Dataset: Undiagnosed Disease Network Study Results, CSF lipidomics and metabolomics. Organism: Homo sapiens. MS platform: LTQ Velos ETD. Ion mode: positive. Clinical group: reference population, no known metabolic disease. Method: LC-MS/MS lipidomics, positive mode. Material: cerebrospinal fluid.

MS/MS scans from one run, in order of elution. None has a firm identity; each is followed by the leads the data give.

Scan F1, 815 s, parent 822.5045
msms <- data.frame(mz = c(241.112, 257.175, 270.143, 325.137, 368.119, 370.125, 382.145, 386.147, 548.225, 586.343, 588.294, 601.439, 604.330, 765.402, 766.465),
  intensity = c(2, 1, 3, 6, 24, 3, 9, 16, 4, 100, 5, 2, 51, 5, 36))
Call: Ion C48H69N3NaO7+, likely [M+Na]+ of C48H69N3O7; structure open. This scan alone may not settle the call. Estimated probability 0.83.
Ranked candidates for C48H69N3O7 [M+Na]+: CC(C)(C)c1cc(Cn2c(=O)n(Cc3cc(C(C)(C)C)c(O)c(C(C)(C)C)c3)c(=O)n(Cc3cc(C(C)(C)C)c(O)c(C(C)(C)CO)c3)c2=O)cc(C(C)(C)C)c1O (in silico), p=5%; CC(C)(C)c1cc(Cn2c(=O)n(Cc3cc(C(C)(C)C)c(O)c(C(C)(C)C)c3)c(=O)n(C(O)c3cc(C(C)(C)C)c(O)c(C(C)(C)C)c3)c2=O)cc(C(C)(C)C)c1O (in silico), p=3%; CC(C)(C)c1cc(Cn2c(=O)n(Cc3cc(C(C)(C)C)c(O)c(C(C)(C)C)c3)c(=O)n(Cc3cc(C(C)(C)C)c(O)c(C(C)(C)C)c3O)c2=O)cc(C(C)(C)C)c1O (in silico), p=3%; not listed, p=89%
Peak formulas, by exact mass: 382.145 = C25H20NO3+; 386.147 = C21H21N3NaO3+

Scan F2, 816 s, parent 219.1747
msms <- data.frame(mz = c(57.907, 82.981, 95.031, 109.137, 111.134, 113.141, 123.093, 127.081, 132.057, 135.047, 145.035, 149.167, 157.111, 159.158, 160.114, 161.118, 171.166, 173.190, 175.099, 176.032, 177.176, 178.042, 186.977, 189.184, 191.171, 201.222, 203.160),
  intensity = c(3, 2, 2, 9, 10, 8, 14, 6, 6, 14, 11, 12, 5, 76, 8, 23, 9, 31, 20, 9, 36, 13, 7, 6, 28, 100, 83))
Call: No annotation.

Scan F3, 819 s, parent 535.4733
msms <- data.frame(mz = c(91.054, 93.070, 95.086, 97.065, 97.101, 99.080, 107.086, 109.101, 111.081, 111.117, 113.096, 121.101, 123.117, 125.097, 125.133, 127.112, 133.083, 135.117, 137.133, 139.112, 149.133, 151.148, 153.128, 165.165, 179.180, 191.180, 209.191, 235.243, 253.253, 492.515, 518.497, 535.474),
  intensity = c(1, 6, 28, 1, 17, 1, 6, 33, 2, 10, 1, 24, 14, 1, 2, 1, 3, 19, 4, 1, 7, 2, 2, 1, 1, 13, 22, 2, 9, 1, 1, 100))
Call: Tentative composition C34H63O4+.
Peak formulas, by exact mass: 93.070 = C7H9+; 95.086 = C7H11+; 97.101 = C7H13+; 107.086 = C8H11+; 109.101 = C8H13+; 111.081 = C7H11O+; 111.117 = C8H15+; 121.101 = C9H13+; 123.117 = C9H15+; 125.133 = C9H17+; 135.117 = C10H15+; 137.133 = C10H17+; 139.112 = C9H15O+; 149.133 = C11H17+; 151.148 = C11H19+; 153.128 = C10H17O+; 191.180 = C14H23+; 209.191 = C14H25O+; 235.243 = C17H31+; 253.253 = C17H33O+; 535.474 = C34H63O4+ precursor

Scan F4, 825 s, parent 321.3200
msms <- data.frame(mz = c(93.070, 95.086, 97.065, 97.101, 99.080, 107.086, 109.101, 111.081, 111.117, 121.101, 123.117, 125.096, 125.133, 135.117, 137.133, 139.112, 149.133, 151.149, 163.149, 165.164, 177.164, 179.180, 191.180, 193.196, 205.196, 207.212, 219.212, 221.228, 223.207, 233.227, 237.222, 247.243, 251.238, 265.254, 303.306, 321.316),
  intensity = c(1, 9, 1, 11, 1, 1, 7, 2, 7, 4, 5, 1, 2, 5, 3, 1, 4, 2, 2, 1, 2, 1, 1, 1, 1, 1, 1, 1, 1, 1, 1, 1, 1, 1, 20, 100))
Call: By mass alone: 121.101 C9H13+, 111.117 C8H15+, 109.101 C8H13+, 107.086 C8H11+, 97.101 C7H13+, 95.086 C7H11+.

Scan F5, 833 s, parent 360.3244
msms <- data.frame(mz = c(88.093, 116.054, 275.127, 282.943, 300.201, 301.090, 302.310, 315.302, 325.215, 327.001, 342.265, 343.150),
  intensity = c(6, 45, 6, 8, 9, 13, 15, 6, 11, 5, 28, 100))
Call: Ion formula C22H43NNaO+; adduct and structure open. Another ion of the same compound would help confirm this.

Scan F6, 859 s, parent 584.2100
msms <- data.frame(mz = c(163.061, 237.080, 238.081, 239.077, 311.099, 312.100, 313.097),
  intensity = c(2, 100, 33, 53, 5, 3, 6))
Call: Candidate ion formulas, none certain: C28H35NNaO11+ (score 0.33, explains 100%).

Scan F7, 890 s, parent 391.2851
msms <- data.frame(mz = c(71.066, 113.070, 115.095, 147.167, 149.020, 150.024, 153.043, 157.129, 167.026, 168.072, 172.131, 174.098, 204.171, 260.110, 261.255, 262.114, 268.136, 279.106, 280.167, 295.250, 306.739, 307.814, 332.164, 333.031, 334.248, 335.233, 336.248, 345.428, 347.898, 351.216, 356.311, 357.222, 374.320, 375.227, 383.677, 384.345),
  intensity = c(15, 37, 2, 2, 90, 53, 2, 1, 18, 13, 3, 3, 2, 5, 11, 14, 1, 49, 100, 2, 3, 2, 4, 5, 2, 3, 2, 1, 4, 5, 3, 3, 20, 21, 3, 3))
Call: Tentative composition C24H39O4+. Much of the strong signal is not assigned to this ion.

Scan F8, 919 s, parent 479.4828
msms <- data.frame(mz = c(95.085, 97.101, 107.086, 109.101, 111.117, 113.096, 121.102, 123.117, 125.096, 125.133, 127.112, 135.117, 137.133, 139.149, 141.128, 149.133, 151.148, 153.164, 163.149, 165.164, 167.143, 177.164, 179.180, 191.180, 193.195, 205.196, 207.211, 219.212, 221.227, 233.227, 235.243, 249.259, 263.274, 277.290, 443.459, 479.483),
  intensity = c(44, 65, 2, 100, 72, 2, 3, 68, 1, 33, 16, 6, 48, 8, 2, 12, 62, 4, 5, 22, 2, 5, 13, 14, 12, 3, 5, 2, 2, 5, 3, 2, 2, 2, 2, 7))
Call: Tentatively the lipid FA 32:1 (C32H62O2, [M+H]+). This scan alone may not settle the call. Estimated probability 0.62.
Peak formulas, by exact mass: 95.085 = C7H11+; 97.101 = C7H13+; 109.101 = C8H13+; 111.117 = C8H15+; 123.117 = C9H15+; 125.133 = C9H17+; 127.112 = C8H15O+; 135.117 = C10H15+; 137.133 = C10H17+; 139.149 = C10H19+; 149.133 = C11H17+; 151.148 = C11H19+; 153.164 = C11H21+; 163.149 = C12H19+; 165.164 = C12H21+; 177.164 = C13H21+; 179.180 = C13H23+; 191.180 = C14H23+; 193.195 = C14H25+; 207.211 = C15H27+; 233.227 = C17H29+; 479.483 = C32H63O2+ precursor

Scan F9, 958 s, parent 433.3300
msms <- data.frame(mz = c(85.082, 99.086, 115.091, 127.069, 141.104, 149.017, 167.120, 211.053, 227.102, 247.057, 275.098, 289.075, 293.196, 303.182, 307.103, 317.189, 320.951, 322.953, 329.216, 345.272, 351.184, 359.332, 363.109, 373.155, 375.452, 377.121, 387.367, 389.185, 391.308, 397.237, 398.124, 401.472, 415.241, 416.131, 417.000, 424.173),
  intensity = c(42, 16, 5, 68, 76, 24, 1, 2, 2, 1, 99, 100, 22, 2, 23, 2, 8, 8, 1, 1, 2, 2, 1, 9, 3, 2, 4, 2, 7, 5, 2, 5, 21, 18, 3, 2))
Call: Tentative composition C27H45O4+. This scan alone may not settle the call. Much of the strong signal is not assigned to this ion.

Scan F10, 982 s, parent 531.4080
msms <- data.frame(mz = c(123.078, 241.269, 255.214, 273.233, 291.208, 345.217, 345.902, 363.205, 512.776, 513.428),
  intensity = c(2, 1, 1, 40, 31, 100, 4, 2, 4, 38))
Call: Ion formula C30H59O5S+; adduct and structure open. This scan alone may not settle the call. Much of the strong signal is not assigned to this ion.

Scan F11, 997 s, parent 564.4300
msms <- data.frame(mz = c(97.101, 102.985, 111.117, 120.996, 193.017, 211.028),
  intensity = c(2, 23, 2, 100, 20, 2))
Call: Ion C30H62NO6S+, likely [M+NH4]+ of C30H58O6S; structure open. Estimated probability 0.83.
Ranked candidates for C30H58O6S [M+NH4]+: Propanoic acid, 3,3'-sulfonylbis-, didodecyl ester, CCCCCCCCCCCCOC(=O)CCS(=O)(=O)CCC(=O)OCCCCCCCCCCCC, p=46%; not listed, p=54%
Peak formulas, by exact mass: 102.985 = C3H3O2S+; 120.996 = C3H5O3S+; 193.017 = C6H9O5S+

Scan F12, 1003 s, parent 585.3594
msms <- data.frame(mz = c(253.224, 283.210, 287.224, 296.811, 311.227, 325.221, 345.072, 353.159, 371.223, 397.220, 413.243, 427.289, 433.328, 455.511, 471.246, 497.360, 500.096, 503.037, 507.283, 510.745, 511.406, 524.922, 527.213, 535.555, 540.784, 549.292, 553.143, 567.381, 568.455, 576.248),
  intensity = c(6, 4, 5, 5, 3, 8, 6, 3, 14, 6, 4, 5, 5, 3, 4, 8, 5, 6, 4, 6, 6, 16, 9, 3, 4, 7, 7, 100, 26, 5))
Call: Tentative composition C30H58KO6S+. Another ion of the same compound would help confirm this.

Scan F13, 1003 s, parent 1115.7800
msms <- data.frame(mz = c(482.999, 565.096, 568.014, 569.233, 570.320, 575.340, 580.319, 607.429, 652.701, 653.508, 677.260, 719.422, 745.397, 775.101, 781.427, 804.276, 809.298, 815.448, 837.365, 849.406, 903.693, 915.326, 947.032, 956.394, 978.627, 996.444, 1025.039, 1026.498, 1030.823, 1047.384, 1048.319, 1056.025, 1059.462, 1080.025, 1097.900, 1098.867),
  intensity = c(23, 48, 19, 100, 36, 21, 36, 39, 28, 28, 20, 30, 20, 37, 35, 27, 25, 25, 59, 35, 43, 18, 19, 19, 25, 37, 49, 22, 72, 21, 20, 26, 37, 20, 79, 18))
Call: Tentative composition C60H116NaO12S2+. Another ion of the same compound would help confirm this. Much of the strong signal is not assigned to this ion.

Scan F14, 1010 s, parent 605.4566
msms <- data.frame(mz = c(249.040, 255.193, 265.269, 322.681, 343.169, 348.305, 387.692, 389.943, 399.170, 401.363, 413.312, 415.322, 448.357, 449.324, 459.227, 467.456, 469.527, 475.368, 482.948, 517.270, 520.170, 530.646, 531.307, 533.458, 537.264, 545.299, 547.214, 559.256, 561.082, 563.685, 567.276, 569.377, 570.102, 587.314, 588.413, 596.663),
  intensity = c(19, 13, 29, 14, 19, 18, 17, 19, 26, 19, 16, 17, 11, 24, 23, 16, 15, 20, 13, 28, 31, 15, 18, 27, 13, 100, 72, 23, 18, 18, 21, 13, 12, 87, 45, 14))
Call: Tentative composition C40H61O4+. This scan alone may not settle the call.

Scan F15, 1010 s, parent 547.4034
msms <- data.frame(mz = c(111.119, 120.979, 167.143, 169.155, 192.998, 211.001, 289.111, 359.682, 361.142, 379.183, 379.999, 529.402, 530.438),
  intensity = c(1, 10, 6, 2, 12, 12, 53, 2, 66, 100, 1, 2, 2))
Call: Tentative composition C30H59O6S+. This scan alone may not settle the call. Much of the strong signal is not assigned to this ion.

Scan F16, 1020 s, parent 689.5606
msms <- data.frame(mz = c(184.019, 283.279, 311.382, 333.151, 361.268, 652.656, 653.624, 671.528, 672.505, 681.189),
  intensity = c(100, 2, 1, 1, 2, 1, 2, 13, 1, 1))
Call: Tentative composition C38H78N2O6P+.
